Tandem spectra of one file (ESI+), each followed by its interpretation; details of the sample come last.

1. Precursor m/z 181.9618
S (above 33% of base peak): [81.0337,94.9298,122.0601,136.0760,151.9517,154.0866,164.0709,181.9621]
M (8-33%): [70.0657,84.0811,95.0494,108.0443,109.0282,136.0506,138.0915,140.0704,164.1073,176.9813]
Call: Likely inorganic or metal-containing ion. A better scan would help confirm this. RT = 1.1 min

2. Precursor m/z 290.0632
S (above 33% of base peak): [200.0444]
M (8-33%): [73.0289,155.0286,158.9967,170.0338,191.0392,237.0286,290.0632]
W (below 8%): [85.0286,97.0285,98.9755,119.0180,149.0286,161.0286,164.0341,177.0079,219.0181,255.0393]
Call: C9H17KNO7+; most likely C9H17NO7 as [M+K]+. No structure assigned. Class: Carboxylic acids and derivatives. This ion alone may not settle the call. RT = 1.1 min

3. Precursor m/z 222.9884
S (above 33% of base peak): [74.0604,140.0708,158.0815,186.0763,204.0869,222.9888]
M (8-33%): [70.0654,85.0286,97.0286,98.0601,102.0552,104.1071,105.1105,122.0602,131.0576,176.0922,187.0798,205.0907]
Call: Unassigned. RT = 1.1 min

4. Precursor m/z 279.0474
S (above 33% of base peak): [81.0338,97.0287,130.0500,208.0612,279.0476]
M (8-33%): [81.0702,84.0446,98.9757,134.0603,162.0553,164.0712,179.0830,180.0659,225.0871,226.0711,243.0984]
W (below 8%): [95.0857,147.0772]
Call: Likely metal adduct ion. RT = 1.1 min

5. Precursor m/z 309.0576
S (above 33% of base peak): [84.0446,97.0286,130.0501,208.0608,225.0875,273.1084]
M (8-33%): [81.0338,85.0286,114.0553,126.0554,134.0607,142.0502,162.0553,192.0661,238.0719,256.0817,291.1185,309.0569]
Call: Small ions: 97.0286 C5H5O2+, 84.0446 C4H6NO+, 81.0338 C5H5O+. Commonly read as 84.0446 (glutamate or glutamine fragment), though other structures fit. RT = 1.1 min

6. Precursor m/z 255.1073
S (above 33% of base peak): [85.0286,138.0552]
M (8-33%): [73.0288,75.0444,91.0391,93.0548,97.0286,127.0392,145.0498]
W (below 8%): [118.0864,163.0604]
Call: Precursor loses C6H10O5 to 93.0548. Fragment formulas: 97.0286 C5H5O2+, 93.0548 C3H9O3+, 91.0391 C3H7O3+, 85.0286 C4H5O2+. Ion formula C9H19O8+; adduct and structure open. Class: Glycerolipids. RT = 1.1 min

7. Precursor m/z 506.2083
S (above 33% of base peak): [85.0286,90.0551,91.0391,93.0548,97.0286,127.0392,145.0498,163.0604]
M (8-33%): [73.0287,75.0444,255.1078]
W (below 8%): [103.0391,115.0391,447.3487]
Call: Best ion formula, uncertain: C18H36NO15+. RT = 1.2 min

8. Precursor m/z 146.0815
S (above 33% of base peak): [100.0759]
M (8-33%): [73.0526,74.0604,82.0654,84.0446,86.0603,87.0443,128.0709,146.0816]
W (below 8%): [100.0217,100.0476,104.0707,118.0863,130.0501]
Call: Precursor loses CH2O2 to 100.0759, C2H4O2 to 86.0603, CH2O2 + H2O to 82.0654. Ion formula C6H12NO3+; adduct and structure open. A better scan would help confirm this. RT = 1.2 min

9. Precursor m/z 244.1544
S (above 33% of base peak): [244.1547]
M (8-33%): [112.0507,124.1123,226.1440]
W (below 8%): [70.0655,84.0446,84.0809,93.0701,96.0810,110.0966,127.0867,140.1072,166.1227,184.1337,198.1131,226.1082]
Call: Precursor loses H2O to 226.1440, C2H4O2 to 184.1337. Peaks explained: 226.1440 C12H20NO3+, 184.1337 C10H18NO2+, 124.1123 C8H14N+, 70.0655 C4H8N+. Ion formula C12H22NO4+; adduct and structure open. RT = 1.2 min

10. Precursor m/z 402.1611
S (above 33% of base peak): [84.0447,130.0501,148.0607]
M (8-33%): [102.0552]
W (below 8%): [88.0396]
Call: Small ions: 130.0501 C5H8NO3+, 102.0552 C4H8NO2+, 84.0447 C4H6NO+. Commonly read as 84.0447 (glutamate or glutamine fragment), though other structures fit. RT = 1.2 min

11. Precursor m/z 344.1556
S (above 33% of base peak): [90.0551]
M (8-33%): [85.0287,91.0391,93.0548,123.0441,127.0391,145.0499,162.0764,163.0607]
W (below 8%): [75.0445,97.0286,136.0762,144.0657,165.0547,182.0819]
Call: Small ions: 93.0548 C3H9O3+, 90.0551 C3H8NO2+, 85.0287 C4H5O2+. Tentative formulas, best first: C12H26NO10+ (100% of fragment height). RT = 1.2 min

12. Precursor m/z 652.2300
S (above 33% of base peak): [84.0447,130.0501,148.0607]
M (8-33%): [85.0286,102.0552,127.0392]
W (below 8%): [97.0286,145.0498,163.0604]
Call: Small ions: 130.0501 C5H8NO3+, 102.0552 C4H8NO2+, 84.0447 C4H6NO+. Commonly read as 84.0447 (glutamate or glutamine fragment), though other structures fit. RT = 1.2 min

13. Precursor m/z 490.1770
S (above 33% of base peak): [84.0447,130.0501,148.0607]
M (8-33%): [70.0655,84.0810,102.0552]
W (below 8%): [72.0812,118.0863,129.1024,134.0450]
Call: Small ions: 130.0501 C5H8NO3+, 102.0552 C4H8NO2+, 84.0447 C4H6NO+. Commonly read as 84.0447 (glutamate or glutamine fragment), though other structures fit. RT = 1.2 min

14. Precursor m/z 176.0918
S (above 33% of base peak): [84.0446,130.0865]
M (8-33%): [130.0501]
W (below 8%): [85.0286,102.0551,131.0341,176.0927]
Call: Precursor loses CH2O2 to 130.0865, C2H6O to 130.0501. [M+H]+ of C7H13NO4, probably Poly(gamma-ethyl L-glutamate), CCOC(=O)CCC(N)C(=O)O. Class: Carboxylic acids and derivatives. RT = 1.2 min.
Candidates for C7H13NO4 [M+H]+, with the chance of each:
  0.77 Poly(gamma-ethyl L-glutamate), CCOC(=O)CCC(N)C(=O)O
  0.23 other

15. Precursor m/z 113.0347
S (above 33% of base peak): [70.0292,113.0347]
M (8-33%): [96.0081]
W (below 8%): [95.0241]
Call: Precursor loses NH3 to 96.0081, H2O to 95.0241, HNCO to 70.0292. [M+H]+ of C4H4N2O2, probably Uracil, O=c1cc[nH]c(=O)[nH]1. Class: Diazines. RT = 1.2 min.
Candidates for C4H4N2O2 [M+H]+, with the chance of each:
  0.80 Uracil, O=c1cc[nH]c(=O)[nH]1
  0.20 other

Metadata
Source given for the study: Solanum lycopersicum
Mass spectrometer: Q Exactive
Method: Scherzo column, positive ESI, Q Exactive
Extract: methanol-water (1:1)
Dataset: Tomato Endophyte Positive Mode
